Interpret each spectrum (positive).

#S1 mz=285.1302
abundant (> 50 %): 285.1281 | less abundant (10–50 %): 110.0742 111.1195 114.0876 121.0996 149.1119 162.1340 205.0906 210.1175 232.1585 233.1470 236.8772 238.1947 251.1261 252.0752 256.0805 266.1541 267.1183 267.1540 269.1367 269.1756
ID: Best ion formula, uncertain: C12H22NaO6+. Another ion of the same compound would help confirm this. Much of the strong signal is not assigned to this ion. Retention time: 3.0 min.

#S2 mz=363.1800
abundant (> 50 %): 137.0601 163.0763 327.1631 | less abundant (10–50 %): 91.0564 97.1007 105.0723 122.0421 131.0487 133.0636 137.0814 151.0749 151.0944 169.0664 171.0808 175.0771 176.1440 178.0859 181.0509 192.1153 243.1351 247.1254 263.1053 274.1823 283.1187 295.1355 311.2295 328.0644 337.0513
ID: The ion is C20H27O6+. Retention time: 3.1 min.

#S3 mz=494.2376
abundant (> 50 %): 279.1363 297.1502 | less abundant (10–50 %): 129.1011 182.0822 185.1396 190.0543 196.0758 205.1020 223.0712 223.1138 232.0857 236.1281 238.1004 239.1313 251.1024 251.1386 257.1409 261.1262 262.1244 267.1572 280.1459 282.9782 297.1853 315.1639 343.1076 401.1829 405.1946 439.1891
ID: Best ion formula, uncertain: C25H36NO9+. This scan alone may not settle the call. (p = 0.79). Retention time: 2.9 min.
Fragment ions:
- 182.0822 C9H12NO3+
- 196.0758 C13H10NO+
- 205.1020 C16H13+
- 236.1281 C13H18NO3+
- 261.1262 C19H17O+
- 262.1244 C18H16NO+
- 267.1572 C15H23O4+
- 297.1853 C20H25O2+
- 315.1639 C12H27O9+

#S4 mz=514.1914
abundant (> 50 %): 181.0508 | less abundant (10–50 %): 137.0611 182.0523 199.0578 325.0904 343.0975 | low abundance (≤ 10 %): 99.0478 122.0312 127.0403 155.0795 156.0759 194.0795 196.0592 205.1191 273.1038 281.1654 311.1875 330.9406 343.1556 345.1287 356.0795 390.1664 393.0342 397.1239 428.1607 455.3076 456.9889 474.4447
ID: C23H32NO12+; most likely C23H28O12 as [M+NH4]+. No structure assigned. (p = 0.80). Retention time: 2.9 min.
Chance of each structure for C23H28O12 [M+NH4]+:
- COc1cc(C(=O)OCC2OC(OCCc3ccc(O)c(O)c3)C(O)C(O)C2O)cc(OC)c1O 13%
- COc1cc(CO)ccc1OC1OC(COC(=O)c2cc(OC)c(O)c(OC)c2)C(O)C(O)C1O 9%
- COc1cc(C(=O)OCC2OC(Oc3cc(CCO)ccc3O)C(O)C(O)C2O)cc(OC)c1O 6%
- COc1cc(C(=O)OCC2OC(Oc3ccc(CCO)cc3O)C(O)C(O)C2O)cc(OC)c1O 6%
- something else 66%
Fragment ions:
- 181.0508 C9H9O4+
- 194.0795 C10H12NO3+
- 196.0592 C9H10NO4+
- 325.0904 C15H17O8+
- 343.1556 C20H23O5+
- 356.0795 C11H18NO12+

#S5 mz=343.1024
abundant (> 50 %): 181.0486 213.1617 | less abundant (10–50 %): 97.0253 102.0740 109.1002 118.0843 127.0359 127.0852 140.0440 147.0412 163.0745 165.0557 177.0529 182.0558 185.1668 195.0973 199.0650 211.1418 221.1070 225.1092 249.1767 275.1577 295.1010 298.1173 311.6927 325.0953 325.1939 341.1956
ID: Best ion formula, uncertain: C15H19O9+. This scan alone may not settle the call. Much of the strong signal is not assigned to this ion. Retention time: 2.9 min.

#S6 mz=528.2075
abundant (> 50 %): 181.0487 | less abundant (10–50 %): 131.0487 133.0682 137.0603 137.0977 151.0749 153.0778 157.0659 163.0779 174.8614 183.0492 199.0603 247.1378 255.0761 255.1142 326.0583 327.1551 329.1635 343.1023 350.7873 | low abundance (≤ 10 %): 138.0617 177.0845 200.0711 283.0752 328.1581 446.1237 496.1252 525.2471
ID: Best ion formula, uncertain: C24H34NO12+. (p = 0.68). Retention time: 3.0 min.
Chance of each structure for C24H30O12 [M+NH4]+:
- COc1cc(CC(CO)c2cc(C(=O)O)cc(OC)c2OC2OC(CO)C(O)C(O)C2O)ccc1O 13%
- something else 87%
Fragment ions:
- 131.0487 C9H7O+
- 137.0603 C8H9O2+
- 151.0749 C9H11O2+
- 157.0659 C11H9O+
- 181.0487 C9H9O4+
- 183.0492 C5H11O7+
- 199.0603 C9H11O5+
- 200.0711 C12H10NO2+
- 255.1142 C20H15+
- 283.0752 C20H11O2+
- 328.1581 C12H26NO9+
- 343.1023 C15H19O9+

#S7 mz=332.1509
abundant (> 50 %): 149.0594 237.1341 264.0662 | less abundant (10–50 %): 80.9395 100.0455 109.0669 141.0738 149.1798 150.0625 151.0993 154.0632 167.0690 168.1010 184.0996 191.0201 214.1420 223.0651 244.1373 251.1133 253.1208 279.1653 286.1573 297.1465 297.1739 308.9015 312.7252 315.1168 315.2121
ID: Best ion formula, uncertain: C18H22NO5+. This scan alone may not settle the call. Much of the strong signal is not assigned to this ion. Retention time: 2.9 min.

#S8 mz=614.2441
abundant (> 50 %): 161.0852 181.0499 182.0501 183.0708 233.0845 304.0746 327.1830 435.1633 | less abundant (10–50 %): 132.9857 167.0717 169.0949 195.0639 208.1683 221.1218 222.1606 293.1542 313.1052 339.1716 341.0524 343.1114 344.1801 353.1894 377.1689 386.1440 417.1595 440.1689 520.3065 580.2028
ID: Best ion formula, uncertain: C28H40NO14+. (p = 0.73). Retention time: 2.9 min.
Fragment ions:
- 181.0499 C9H9O4+
- 195.0639 C10H11O4+
- 208.1683 C13H22NO+
- 293.1542 C20H21O2+
- 313.1052 C18H17O5+
- 339.1716 C25H23O+
- 341.0524 C14H13O10+
- 353.1894 C26H25O+
- 386.1440 C17H24NO9+
- 417.1595 C15H29O13+
- 435.1633 C22H27O9+
- 580.2028 C27H34NO13+ (CH6O lost)

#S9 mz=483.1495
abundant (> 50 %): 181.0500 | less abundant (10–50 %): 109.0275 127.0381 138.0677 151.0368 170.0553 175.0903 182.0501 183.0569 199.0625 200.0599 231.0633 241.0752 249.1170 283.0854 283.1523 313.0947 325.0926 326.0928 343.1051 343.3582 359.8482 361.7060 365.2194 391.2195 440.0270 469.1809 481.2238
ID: Best ion formula, uncertain: C22H27O12+. Another ion of the same compound would help confirm this. Retention time: 2.9 min.

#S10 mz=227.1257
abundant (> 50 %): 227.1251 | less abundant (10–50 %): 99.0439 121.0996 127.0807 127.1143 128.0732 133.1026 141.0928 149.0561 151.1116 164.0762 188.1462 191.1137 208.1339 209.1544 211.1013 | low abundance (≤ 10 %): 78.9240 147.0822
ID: Best ion formula, uncertain: C10H20NaO4+. Another ion of the same compound would help confirm this. Retention time: 2.8 min.

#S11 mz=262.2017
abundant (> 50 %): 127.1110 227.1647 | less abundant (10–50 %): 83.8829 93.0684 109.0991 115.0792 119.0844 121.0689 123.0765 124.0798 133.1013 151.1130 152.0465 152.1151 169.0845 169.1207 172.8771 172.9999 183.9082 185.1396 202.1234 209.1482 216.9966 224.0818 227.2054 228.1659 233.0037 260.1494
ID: Best ion formula, uncertain: C13H28NO4+. Much of the strong signal is not assigned to this ion. Retention time: 3.0 min.

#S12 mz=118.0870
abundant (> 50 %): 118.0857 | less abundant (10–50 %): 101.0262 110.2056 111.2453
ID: Best ion formula, uncertain: C5H12NO2+. This scan alone may not settle the call. Retention time: 3.0 min.

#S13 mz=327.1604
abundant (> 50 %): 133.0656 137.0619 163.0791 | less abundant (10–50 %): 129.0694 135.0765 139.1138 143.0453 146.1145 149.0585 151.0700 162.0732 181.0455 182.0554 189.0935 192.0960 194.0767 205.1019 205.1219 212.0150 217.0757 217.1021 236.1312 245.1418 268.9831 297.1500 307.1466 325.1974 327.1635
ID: Best ion formula, uncertain: C20H23O4+. Much of the strong signal is not assigned to this ion. Retention time: 3.1 min.

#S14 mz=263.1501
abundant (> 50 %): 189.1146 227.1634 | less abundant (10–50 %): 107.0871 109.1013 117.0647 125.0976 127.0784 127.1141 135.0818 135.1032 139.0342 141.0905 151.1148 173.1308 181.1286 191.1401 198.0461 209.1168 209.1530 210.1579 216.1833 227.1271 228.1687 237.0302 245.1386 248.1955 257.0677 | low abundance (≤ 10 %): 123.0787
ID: The ion is C12H23O6+. This scan alone may not settle the call. Much of the strong signal is not assigned to this ion. Retention time: 3.0 min.

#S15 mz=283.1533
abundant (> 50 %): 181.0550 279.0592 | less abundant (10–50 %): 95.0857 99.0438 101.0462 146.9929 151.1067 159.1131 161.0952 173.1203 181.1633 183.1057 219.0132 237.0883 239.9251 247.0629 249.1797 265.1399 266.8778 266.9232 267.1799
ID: Best ion formula, uncertain: C15H23O5+. This scan alone may not settle the call. Much of the strong signal is not assigned to this ion. Retention time: 2.9 min.

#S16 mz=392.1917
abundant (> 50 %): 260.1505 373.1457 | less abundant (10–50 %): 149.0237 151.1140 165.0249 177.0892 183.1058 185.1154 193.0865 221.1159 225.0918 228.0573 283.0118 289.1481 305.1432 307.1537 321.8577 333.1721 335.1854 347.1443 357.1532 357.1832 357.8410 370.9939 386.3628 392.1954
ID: Precursor loses H2O + NH3 to 357.1532, C5H8O4 to 260.1505. Retention time: 3.0 min.

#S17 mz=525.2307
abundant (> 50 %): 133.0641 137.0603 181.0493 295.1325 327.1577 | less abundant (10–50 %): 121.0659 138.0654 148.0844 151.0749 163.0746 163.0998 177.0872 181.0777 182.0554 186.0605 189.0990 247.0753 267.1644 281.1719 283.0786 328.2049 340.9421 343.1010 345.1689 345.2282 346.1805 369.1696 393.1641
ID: C26H37O11+; most likely C26H36O11 as [M+H]+. No structure assigned. This scan alone may not settle the call. (p = 0.72). Retention time: 3.0 min.
Chance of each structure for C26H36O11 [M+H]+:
- Secoisolariciresinol monoglucoside, COc1cc(CC(CO)C(COC2OC(CO)C(O)C(O)C2O)Cc2ccc(O)c(OC)c2)ccc1O 26%
- COc1cc(CC(CO)C(CO)Cc2ccc(OC3OC(CO)C(O)C(O)C3O)c(OC)c2)ccc1O 14%
- something else 60%
Fragment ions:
- 121.0659 C8H9O+
- 133.0641 C9H9O+
- 137.0603 C8H9O2+
- 151.0749 C9H11O2+
- 163.0746 C10H11O2+
- 181.0493 C9H9O4+
- 247.0753 C17H11O2+
- 281.1719 C16H25O4+
- 283.0786 C13H15O7+
- 327.1577 C20H23O4+
- 343.1010 C15H19O9+
- 345.1689 C20H25O5+
- 345.2282 C18H33O6+

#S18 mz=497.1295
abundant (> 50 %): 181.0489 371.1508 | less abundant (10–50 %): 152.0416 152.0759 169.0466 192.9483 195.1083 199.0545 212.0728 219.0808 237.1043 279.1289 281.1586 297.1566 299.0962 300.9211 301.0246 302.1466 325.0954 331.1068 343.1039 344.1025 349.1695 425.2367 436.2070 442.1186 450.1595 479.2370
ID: Best ion formula, uncertain: C22H25O13+. This scan alone may not settle the call. Much of the strong signal is not assigned to this ion. Retention time: 3.0 min.

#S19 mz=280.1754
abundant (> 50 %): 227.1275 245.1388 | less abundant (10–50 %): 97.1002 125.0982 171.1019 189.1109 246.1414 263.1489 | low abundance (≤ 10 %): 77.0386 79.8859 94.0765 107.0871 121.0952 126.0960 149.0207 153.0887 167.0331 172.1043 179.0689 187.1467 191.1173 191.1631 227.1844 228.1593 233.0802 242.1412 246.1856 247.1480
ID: A weak lead: MG 9:1;O2, C12H22O6, [M+NH4]+. (p = 0.53). Retention time: 3.1 min.
Fragment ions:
- 77.0386 C6H5+
- 97.1002 C7H13+
- 171.1019 C9H15O3+
- 189.1109 C9H17O4+ (C3H9NO2 lost)
- 191.1631 C10H23O3+ (C2H3NO3 lost)
- 227.1275 C12H19O4+ (2 H2O + NH3 lost)
- 245.1388 C12H21O5+ (H2O + NH3 lost)
- 263.1489 C12H23O6+ (NH3 lost)

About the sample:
Organism: Homo sapiens
Acquired on: maXis
Material: skin swab, Foot
Treatment: no beauty products
Method: C18 positive ESI, maXis Q-TOF
Clinical group: healthy
Time: week 1.5
Data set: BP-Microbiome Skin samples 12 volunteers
